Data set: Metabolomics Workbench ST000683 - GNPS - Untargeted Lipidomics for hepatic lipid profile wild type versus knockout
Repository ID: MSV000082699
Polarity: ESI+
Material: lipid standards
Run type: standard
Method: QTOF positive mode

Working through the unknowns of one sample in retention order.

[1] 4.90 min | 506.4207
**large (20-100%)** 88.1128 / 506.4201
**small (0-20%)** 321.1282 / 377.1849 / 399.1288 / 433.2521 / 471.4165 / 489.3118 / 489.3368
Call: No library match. Formula candidates: C31H56NO4+ 0.09. Small ions: 88.1128 C5H14N+.

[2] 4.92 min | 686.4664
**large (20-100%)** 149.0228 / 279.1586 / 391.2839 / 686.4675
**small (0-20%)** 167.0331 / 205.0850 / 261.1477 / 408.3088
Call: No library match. Formula candidates: C40H64NO8+ 0.11.

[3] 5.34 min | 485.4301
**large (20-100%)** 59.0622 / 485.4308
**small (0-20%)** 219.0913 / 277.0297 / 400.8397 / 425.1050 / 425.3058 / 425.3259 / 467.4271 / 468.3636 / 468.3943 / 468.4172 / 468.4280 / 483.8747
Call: Composition C28H57N2O4+; not identified further. Another ion of the same compound would help confirm this.

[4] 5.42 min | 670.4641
**large (20-100%)** 653.4374 [C40H61O7+ (loss of NH3)] / 670.4630 [precursor]
**small (0-20%)** 119.0854 [C9H11+] / 413.3264 [C24H45O5+] / 515.3714 [C32H51O5+] / 533.3834 [C32H53O6+]
Call: C40H64NO7+; most likely C40H60O7 as [M+NH4]+. No structure assigned. (p = 0.79).
Structure candidates for C40H60O7 [M+NH4]+, most likely first: CCCCCCCCCCCCCCCCCC(=O)OCC(O)C1OC(c2ccc(C)cc2)OC2COC(c3ccc(C)cc3)OC21, p=0.30 | CCCCCCCCCCCCCCCCCC(=O)OCC(O)C1OC(c2ccc(C)c(C)c2)OC2COC(c3ccccc3)OC21 (in silico), p=0.03 | CCCCCCCCCCCCCCCC(=O)OCC(O)C1OC(c2ccc(CC)cc2)OC2COC(c3ccc(CC)cc3)OC21 (in silico), p=0.03 | none of these, p=0.64

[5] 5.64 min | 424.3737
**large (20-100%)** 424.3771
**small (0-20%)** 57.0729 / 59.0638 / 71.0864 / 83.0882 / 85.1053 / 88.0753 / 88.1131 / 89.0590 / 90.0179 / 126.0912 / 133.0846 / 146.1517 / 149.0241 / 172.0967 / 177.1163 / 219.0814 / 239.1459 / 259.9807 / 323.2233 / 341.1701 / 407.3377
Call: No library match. Formula: undetermined. Small ions: 89.0590 C4H9O2+, 71.0864 C5H11+.

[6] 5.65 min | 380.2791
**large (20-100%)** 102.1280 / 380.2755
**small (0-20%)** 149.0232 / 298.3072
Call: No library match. Formula candidates: C22H38NO4+ 0.77. Top candidate: [M+H]+ of C22H37NO4. Under C22H38NO4+: main product ions: 149.0232 C8H5O3+, 102.1280 C6H16N+.

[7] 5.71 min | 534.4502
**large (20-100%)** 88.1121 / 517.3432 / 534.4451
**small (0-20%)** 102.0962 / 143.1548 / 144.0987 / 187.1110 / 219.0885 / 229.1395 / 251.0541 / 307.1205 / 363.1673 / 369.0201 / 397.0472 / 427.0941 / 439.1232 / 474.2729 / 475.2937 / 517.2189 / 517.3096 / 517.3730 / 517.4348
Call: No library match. Formula: undetermined. Small ions: 143.1548 C8H19N2+, 88.1121 C5H14N+.

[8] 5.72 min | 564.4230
**large (20-100%)** 547.3994 [C30H59O6S+ (loss of NH3)] / 564.4293 [precursor]
**small (0-20%)** 120.9948 [C3H5O3S+] / 193.0141 / 211.0256 [C6H11O6S+] / 285.1720 / 286.1665 / 289.1841 [C15H29O3S+] / 361.2049 / 379.2158 [C18H35O6S+] / 417.3282
Call: [M+NH4]+ of C30H58O6S; a weak lead is Propanoic acid, 3,3'-sulfonylbis-, didodecyl ester, CCCCCCCCCCCCOC(=O)CCS(=O)(=O)CCC(=O)OCCCCCCCCCCCC or something close to it. (p = 0.61).
Structure candidates for C30H58O6S [M+NH4]+, most likely first: Propanoic acid, 3,3'-sulfonylbis-, didodecyl ester, CCCCCCCCCCCCOC(=O)CCS(=O)(=O)CCC(=O)OCCCCCCCCCCCC, p=0.61 | none of these, p=0.39

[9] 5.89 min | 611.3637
**large (20-100%)** 499.2354 [C32H36O3P+] / 555.2980 [C36H44O3P+ (loss of C4H8)] / 611.3605 [precursor]
**small (0-20%)** 387.1165 [C24H20O3P+] / 443.1759 [C28H28O3P+]
Call: Best ion formula, uncertain: C40H52O3P+. Likely class: Benzene and substituted derivatives. (p = 0.66).
Structure candidates for C40H51O3P [M+H]+, most likely first: CC(C)(C)c1ccc(OP(Oc2ccc(-c3ccccc3)cc2)Oc2ccc(C(C)(C)C)cc2C(C)(C)C)c(C(C)(C)C)c1 (in silico), p=0.10 | none of these, p=0.90

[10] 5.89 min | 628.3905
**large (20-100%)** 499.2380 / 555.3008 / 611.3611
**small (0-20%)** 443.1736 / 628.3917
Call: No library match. Formula candidates: C29H58NO13+ 0.60. Top candidate: [M+NH4]+ of C29H54O13. Under C29H58NO13+: fragment formulas: 611.3611 C29H55O13+, 555.3008 C25H47O13+, 499.2380 C21H39O13+, 443.1736 C17H31O13+. Losses from the precursor: NH3 to 611.3611.

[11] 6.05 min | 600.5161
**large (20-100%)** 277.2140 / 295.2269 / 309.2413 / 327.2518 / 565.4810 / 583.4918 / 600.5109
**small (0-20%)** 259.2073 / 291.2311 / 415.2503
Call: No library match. Formula candidates: C35H70NO6+ 0.78. Top candidate: [M+NH4]+ of C35H66O6. Under C35H70NO6+: fragments: 583.4918 C35H67O6+, 565.4810 C35H65O5+, 327.2518 C19H35O4+, 309.2413 C19H33O3+, 295.2269 C18H31O3+, 277.2140 C18H29O2+. Losses from the precursor: NH3 to 583.4918, H2O + NH3 to 565.4810.

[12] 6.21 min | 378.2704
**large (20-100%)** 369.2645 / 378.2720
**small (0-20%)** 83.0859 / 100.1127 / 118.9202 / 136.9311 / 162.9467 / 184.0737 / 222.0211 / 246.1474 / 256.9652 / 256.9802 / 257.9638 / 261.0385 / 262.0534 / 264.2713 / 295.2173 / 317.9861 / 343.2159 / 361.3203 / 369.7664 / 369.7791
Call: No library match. Formula: undetermined. Small ions: 100.1127 C6H14N+, 83.0859 C6H11+.

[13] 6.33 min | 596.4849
**large (20-100%)** 207.1012 [C12H15O3+] / 225.1117 [C12H17O4+] / 309.1698 [C17H25O5+] / 561.4471 [C35H61O5+ (loss of H2O + NH3)] / 579.4598 [C35H63O6+ (loss of NH3)] / 596.4881 [precursor]
**small (0-20%)** 57.0727 / 151.0393 / 165.0907 [C10H13O2+] / 169.0490 / 179.1060 [C11H15O2+] / 193.0859 / 209.1536 [C13H21O2+] / 211.0964 [C11H15O4+] / 221.1160 [C13H17O3+] / 291.1591 [C17H23O4+] / 421.3311 [C26H45O4+] / 463.3814 / 477.3930 [C30H53O4+] / 533.4579 [C34H61O4+ (loss of CH5NO2)]
Call: Best ion formula, uncertain: C35H66NO6+. (p = 0.66)

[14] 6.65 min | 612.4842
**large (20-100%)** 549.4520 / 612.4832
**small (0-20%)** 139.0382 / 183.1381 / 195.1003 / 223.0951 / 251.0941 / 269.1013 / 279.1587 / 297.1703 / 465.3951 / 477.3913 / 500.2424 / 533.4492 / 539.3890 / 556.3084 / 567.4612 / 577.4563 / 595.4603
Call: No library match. Formula: undetermined. Losses from the precursor: NH3 to 595.4603, CH3NO to 567.4612.

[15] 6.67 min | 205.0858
**large (20-100%)** 149.0222 [C8H5O3+ (piece *C(=O)c1ccccc1C(=O)O)]
**small (0-20%)** 57.0729 / 65.0430 / 121.0290 [C7H5O2+ (piece *c1ccccc1C(=O)O)] / 146.0604 / 188.0679 / 205.0865 [precursor]
Call: Likely Monobutyl phthalate, CCCCOC(=O)c1ccccc1C(=O)O (C12H14O4, [M+H-H2O]+). Likely class: Benzene and substituted derivatives. (p = 0.76).
Structure candidates for C12H14O4 [M+H-H2O]+, most likely first: Monobutyl phthalate, CCCCOC(=O)c1ccccc1C(=O)O, p=0.76 | none of these, p=0.24
